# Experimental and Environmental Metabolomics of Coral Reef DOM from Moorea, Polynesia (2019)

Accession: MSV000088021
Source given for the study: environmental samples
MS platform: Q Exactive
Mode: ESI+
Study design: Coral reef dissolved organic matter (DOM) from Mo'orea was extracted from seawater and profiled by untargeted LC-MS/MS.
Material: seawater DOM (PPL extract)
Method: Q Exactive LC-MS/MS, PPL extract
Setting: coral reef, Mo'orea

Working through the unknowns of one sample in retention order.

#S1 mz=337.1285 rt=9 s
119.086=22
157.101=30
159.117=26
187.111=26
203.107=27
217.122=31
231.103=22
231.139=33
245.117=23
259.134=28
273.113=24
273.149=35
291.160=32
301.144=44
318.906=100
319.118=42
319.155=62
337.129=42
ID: Best ion formula, uncertain: C17H21O7+. (p = 0.52).
Assigned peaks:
  119.086 C9H11+
  157.101 C12H13+
  159.117 C12H15+
  187.111 C13H15O+
  203.107 C13H15O2+
  217.122 C14H17O2+
  231.139 C15H19O2+
  245.117 C15H17O3+ (C2H4O4 lost)
  259.134 C16H19O3+ (CH2O4 lost)
  273.113 C16H17O4+ (CH2O2 + H2O lost)
  319.118 C17H19O6+ (H2O lost)
  337.129 C17H21O7+ precursor

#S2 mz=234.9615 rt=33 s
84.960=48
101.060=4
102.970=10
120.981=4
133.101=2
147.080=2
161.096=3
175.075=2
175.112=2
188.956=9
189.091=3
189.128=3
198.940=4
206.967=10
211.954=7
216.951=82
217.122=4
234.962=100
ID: Reads as inorganic or metal-containing ion. (p = 0.80)

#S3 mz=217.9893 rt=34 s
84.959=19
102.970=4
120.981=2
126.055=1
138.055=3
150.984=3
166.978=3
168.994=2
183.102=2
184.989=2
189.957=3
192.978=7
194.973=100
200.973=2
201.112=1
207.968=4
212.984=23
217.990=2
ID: Reads as inorganic or metal-containing ion. (p = 0.80)

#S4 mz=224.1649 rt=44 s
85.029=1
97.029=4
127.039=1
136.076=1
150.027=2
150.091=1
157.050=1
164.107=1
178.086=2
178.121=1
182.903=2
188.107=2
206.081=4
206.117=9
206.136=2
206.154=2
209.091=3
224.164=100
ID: Best ion formula, uncertain: C13H22NO2+.

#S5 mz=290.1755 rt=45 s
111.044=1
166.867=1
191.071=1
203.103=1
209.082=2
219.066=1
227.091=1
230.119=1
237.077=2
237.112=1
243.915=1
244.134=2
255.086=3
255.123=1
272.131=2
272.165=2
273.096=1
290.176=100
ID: The ion is C17H24NO3+.

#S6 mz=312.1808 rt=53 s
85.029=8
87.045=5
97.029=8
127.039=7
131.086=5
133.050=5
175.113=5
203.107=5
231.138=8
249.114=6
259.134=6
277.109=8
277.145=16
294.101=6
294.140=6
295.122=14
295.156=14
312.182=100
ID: Likely formula C16H22O5 ([M+NH4]+, ion C16H26NO5+).

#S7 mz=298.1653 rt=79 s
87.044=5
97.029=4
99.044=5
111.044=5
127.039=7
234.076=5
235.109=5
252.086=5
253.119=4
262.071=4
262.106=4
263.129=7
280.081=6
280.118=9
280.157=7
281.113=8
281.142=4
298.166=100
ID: Best ion formula, uncertain: C15H24NO5+.

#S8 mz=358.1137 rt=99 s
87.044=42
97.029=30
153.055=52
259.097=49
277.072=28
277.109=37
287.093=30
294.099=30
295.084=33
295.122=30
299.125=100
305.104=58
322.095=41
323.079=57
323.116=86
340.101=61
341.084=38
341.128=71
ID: Best ion formula, uncertain: C15H20NO9+. A better scan would help confirm this.
